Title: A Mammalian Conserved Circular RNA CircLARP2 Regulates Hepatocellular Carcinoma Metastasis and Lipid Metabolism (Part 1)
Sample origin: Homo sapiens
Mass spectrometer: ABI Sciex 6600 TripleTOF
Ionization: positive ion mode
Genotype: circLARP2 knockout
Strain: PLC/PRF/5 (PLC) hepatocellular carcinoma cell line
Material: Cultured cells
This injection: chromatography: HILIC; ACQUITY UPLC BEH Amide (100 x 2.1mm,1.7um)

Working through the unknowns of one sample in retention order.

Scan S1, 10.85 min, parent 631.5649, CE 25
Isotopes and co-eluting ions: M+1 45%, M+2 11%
[81.070]=21 [C6H9+] [83.086]=12 [C6H11+] [85.102]=11 [C6H13+] [93.070]=4 [C7H9+] [95.086]=30 [C7H11+] [97.065]=5 [C6H9O+] [97.101]=11 [C7H13+] [107.086]=4 [C8H11+] [109.101]=18 [C8H13+] [111.117]=7 [C8H15+]
[121.101]=7 [C9H13+] [123.117]=11 [C9H15+] [133.101]=4 [C10H13+] [135.117]=5 [C10H15+] [137.133]=6 [C10H17+] [161.132]=7 [C12H17+] [175.148]=5 [C13H19+] [267.267]=7 [273.257]=7 [341.305]=86 [C21H41O3+]
[395.315]=7 [631.565]=100 [precursor]
Call: C41H75O4+; most likely C41H76O5 as [M+H-H2O]+. No structure assigned. Likely class: Glycerolipids.

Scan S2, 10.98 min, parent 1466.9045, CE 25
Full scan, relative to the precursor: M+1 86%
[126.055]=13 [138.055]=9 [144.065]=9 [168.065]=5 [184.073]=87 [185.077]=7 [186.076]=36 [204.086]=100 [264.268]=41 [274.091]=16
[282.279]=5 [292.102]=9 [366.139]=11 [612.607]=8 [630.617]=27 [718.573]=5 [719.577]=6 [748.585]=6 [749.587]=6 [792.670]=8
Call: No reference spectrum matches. Formula: undetermined. By mass alone: 168.065 C8H10NO3+, 144.065 C6H10NO3+, 138.055 C7H8NO2+, 126.055 C6H8NO2+.

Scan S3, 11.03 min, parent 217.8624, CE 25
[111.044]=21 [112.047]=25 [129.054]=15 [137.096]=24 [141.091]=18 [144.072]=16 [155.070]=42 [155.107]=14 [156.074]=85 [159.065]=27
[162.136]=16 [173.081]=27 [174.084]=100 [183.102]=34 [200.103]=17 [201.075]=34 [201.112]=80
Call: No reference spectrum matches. Formula: undetermined.

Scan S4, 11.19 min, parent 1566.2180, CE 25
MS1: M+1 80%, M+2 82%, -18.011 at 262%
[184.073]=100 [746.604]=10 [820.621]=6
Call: Likely the lipid PC O-36:2 (C44H86NO7P, [2M+Na]+). This ion alone may not settle the call.

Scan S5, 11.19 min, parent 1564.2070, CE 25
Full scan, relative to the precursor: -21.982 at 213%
[184.073]=100 [C5H15NO4P+] [770.604]=5 [794.604]=4 [820.623]=4
Call: Tentative composition C90H169N2O14P2+.

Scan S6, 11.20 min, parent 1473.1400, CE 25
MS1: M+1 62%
[184.073]=100 [C5H15NO4P+] [185.076]=7 [746.604]=12 [747.608]=12
Call: A weak lead: PE O-36:3, C41H78NO7P, [2M+NH4]+. This ion alone may not settle the call.

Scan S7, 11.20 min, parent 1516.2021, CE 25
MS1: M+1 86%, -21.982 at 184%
[184.073]=100 [C5H15NO4P+] [746.604]=13 [770.604]=7
Call: Tentative composition C86H169N2O14P2+.

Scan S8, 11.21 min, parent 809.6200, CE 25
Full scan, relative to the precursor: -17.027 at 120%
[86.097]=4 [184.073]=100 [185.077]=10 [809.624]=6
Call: Tentative composition C47H87NO7P+.

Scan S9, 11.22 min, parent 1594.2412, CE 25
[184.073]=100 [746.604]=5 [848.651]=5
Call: Tentative composition C90H176N2NaO14P2+.

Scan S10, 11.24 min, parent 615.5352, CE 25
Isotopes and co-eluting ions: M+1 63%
[79.055]=9 [C6H7+] [81.070]=21 [C6H9+] [83.086]=11 [C6H11+] [85.102]=15 [C6H13+] [91.055]=5 [C7H7+] [93.070]=21 [C7H9+] [95.086]=30 [C7H11+] [97.065]=5 [C6H9O+] [97.101]=12 [C7H13+] [105.070]=4 [C8H9+]
[107.086]=13 [C8H11+] [109.101]=19 [C8H13+] [111.117]=6 [C8H15+] [119.086]=5 [C9H11+] [121.101]=14 [C9H13+] [123.117]=9 [C9H15+] [131.085]=5 [C10H11+] [135.117]=10 [C10H15+] [137.132]=5 [C10H17+] [145.101]=4 [C11H13+]
[159.117]=5 [C12H15+] [191.179]=11 [C14H23+] [257.226]=6 [C19H29+] [267.268]=4 [C18H35O+] [327.289]=31 [C20H39O3+] [341.305]=85 [C21H41O3+] [395.315]=6 [C24H43O4+] [615.533]=100 [precursor]
Call: Tentative composition C40H71O4+. Likely class: Glycerolipids.

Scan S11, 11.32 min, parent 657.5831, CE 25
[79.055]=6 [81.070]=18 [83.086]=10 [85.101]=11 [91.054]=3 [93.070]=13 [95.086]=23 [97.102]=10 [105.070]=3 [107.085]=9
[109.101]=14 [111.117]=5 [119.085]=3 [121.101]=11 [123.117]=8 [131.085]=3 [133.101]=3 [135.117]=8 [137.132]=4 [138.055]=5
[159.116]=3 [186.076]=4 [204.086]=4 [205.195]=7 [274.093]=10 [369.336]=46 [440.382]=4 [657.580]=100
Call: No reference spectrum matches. Formula candidates: C40H81O4S+ (85% of fragment height). By mass alone: 137.132 C10H17+, 135.117 C10H15+, 131.085 C10H11+, 123.117 C9H15+, 121.101 C9H13+, 119.085 C9H11+, 111.117 C8H15+, 109.101 C8H13+, 107.085 C8H11+, 105.070 C8H9+, 97.102 C7H13+, 95.086 C7H11+, 93.070 C7H9+, 91.054 C7H7+, 85.101 C6H13+, 83.086 C6H11+, 81.070 C6H9+, 79.055 C6H7+.

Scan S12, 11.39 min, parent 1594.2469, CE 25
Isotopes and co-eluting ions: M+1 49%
[86.097]=4 [C5H12N+] [184.073]=100 [772.620]=7 [822.635]=9
Call: Tentative composition C90H176N2NaO14P2+.

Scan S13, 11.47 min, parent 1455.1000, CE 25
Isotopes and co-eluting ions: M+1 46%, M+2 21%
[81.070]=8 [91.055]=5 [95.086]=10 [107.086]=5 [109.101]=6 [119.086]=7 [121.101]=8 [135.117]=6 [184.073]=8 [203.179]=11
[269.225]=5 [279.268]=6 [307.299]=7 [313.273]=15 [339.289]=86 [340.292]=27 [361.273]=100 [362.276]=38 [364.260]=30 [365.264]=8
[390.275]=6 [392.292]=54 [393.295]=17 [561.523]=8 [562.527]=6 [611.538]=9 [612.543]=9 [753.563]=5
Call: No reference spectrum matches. Formula: undetermined. By mass alone: 135.117 C10H15+, 121.101 C9H13+, 119.086 C9H11+, 109.101 C8H13+, 95.086 C7H11+, 81.070 C6H9+.

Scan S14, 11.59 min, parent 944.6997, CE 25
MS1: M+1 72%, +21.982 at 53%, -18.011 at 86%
[236.237]=28 [C16H30N+] [252.268]=10 [C17H34N+] [264.268]=100 [C18H34N+] [282.278]=12 [C18H36NO+] [584.576]=16 [C40H74NO+] [602.586]=47 [C40H76NO2+] [926.691]=12 [C52H96NO12+ (H2O lost)]
Call: Likely the lipid Hex2Cer 40:2;O2 (C52H97NO13, [M+H]+).

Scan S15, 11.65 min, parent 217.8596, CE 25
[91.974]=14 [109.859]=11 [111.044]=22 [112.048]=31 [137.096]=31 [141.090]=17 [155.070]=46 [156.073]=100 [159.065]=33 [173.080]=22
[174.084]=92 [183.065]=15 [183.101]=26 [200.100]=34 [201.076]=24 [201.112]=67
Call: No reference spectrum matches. Formula: undetermined.

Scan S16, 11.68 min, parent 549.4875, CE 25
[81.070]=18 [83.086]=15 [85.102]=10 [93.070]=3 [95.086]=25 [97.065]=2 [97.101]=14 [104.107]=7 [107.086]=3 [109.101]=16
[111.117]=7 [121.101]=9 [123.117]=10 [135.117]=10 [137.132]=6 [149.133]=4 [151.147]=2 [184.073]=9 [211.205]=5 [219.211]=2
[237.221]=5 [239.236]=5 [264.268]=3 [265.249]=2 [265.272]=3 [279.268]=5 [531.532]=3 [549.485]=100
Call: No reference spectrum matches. Formula: undetermined. By mass alone: 149.133 C11H17+, 137.132 C10H17+, 135.117 C10H15+, 123.117 C9H15+, 121.101 C9H13+, 111.117 C8H15+, 109.101 C8H13+, 107.086 C8H11+, 104.107 C5H14NO+, 97.101 C7H13+, 97.065 C6H9O+, 95.086 C7H11+, 93.070 C7H9+, 85.102 C6H13+, 83.086 C6H11+, 81.070 C6H9+. Commonly read as 104.107 (choline), though other structures fit.

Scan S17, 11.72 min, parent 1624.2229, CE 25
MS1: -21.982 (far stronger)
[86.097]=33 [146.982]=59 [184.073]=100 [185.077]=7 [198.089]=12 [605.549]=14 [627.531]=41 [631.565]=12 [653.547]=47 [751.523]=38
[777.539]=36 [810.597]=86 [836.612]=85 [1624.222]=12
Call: Tentative composition C92H173N2O16P2+. This ion alone may not settle the call. Some main peaks are unassigned, so the spectrum may be mixed.

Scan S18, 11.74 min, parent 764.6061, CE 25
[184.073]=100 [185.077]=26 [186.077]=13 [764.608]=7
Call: Likely the lipid PC 34:0 (C42H84NO8P, [M+H]+). What was isolated is the M+2 isotope of that ion.

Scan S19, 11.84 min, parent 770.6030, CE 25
[81.070]=5 [C6H9+] [93.070]=5 [C7H9+] [95.086]=7 [C7H11+] [121.101]=4 [C9H13+] [184.073]=38 [C5H15NO4P+] [205.195]=5 [C15H25+] [341.304]=55 [C21H41O3+] [629.549]=100 [C41H73O4+]
Call: C44H85NO7P+; most likely C44H84NO7P as [M+H]+. No structure assigned. The spectrum may be mixed.
